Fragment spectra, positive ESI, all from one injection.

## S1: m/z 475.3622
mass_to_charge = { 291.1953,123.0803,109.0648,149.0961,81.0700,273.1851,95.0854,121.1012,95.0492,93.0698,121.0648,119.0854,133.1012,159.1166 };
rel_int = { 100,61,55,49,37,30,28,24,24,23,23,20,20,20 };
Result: Fragments with one fitting formula: 159.1166 C12H15+, 149.0961 C10H13O+, 133.1012 C10H13+, 123.0803 C8H11O+, 121.1012 C9H13+, 121.0648 C8H9O+, 119.0854 C9H11+, 109.0648 C7H9O+, 95.0854 C7H11+, 95.0492 C6H7O+, 93.0698 C7H9+, 81.0700 C6H9+. Tentative formulas, best first: C26H51O7+, score 0.47. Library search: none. Observed at 360 s.

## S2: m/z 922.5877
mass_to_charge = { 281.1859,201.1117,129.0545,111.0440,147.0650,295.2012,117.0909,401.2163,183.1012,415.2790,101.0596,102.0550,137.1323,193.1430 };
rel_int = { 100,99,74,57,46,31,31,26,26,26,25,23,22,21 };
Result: Fragments with one fitting formula: 137.1323 C10H17+, 129.0545 C6H9O3+, 117.0909 C6H13O2+, 111.0440 C6H7O2+, 102.0550 C4H8NO2+, 101.0596 C5H9O2+. Formula: undetermined. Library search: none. Observed at 343 s.

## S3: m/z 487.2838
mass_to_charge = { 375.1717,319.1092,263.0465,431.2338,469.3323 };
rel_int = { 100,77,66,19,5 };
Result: Tentative formulas, best first: C24H43N2O6S+, score 0.51. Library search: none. Observed at 420 s.

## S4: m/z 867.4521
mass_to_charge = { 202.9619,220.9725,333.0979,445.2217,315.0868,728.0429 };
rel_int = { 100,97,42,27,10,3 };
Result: Best ion formula, uncertain: C40H76NaO14S2+. Observed at 359 s.
Chance of each structure for C20H38O7S [2M+Na]+: 0.30 Docusate, CCCCC(CC)COC(=O)CC(C(=O)OCC(CC)CCCC)S(=O)(=O)O | 0.70 something else

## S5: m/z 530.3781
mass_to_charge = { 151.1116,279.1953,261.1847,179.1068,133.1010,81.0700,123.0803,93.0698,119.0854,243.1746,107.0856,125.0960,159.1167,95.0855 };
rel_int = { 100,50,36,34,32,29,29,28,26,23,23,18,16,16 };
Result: Fragments with one fitting formula: 159.1167 C12H15+, 151.1116 C10H15O+, 133.1010 C10H13+, 125.0960 C8H13O+, 123.0803 C8H11O+, 119.0854 C9H11+, 107.0856 C8H11+, 95.0855 C7H11+, 93.0698 C7H9+, 81.0700 C6H9+. Formula: undetermined. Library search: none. Observed at 347 s.

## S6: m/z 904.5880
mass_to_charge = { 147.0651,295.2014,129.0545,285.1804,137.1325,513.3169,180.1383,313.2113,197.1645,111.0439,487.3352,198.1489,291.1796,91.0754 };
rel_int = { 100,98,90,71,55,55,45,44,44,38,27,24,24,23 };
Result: Fragments with one fitting formula: 137.1325 C10H17+, 129.0545 C6H9O3+, 111.0439 C6H7O2+, 91.0754 C4H11O2+. Formula: undetermined. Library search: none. Observed at 322 s.

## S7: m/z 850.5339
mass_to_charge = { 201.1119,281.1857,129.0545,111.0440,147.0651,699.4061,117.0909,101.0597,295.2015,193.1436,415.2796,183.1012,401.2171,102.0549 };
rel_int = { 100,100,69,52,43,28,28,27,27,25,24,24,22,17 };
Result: Fragments with one fitting formula: 129.0545 C6H9O3+, 117.0909 C6H13O2+, 111.0440 C6H7O2+, 102.0549 C4H8NO2+, 101.0597 C5H9O2+. Formula: undetermined. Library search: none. Observed at 331 s.

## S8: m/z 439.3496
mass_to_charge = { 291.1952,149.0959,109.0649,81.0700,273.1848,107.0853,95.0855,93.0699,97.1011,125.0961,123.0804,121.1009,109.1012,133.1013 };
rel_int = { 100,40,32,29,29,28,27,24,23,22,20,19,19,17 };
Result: Fragments with one fitting formula: 149.0959 C10H13O+, 133.1013 C10H13+, 125.0961 C8H13O+, 123.0804 C8H11O+, 121.1009 C9H13+, 109.1012 C8H13+, 109.0649 C7H9O+, 107.0853 C8H11+, 97.1011 C7H13+, 95.0855 C7H11+, 93.0699 C7H9+, 81.0700 C6H9+. Formula: undetermined. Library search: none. Observed at 351 s.

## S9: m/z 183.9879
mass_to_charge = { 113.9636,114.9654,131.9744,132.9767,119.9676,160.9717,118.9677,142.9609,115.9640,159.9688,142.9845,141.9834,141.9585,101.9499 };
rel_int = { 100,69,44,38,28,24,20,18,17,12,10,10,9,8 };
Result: Reads as inorganic or metal-containing ion. Observed at 589 s.

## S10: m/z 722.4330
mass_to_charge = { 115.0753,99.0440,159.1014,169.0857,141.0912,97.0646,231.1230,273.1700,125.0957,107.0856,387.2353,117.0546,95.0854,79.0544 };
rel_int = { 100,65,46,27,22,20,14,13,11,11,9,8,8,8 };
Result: Fragments with one fitting formula: 159.1014 C8H15O3+, 141.0912 C8H13O2+, 117.0546 C5H9O3+, 115.0753 C6H11O2+, 107.0856 C8H11+, 99.0440 C5H7O2+, 97.0646 C6H9O+, 95.0854 C7H11+, 79.0544 C6H7+. Tentative formulas, best first: C35H64NO14+, score 0.38. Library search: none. Observed at 338 s.

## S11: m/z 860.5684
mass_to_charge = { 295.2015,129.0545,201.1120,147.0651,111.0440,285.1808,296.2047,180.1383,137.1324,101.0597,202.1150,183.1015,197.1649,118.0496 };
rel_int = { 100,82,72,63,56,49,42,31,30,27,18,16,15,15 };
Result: Fragments with one fitting formula: 137.1324 C10H17+, 129.0545 C6H9O3+, 118.0496 C4H8NO3+, 111.0440 C6H7O2+, 101.0597 C5H9O2+. Formula: undetermined. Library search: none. Observed at 330 s.

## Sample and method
Species named by the depositors: Homo sapiens
Mass spectrometer: Q Exactive
Preparation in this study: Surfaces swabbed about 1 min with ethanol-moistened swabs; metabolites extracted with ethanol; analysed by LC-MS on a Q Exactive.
Setting: house
Material: surface swab
Extract: ethanol
Project: Homechem LCMS data
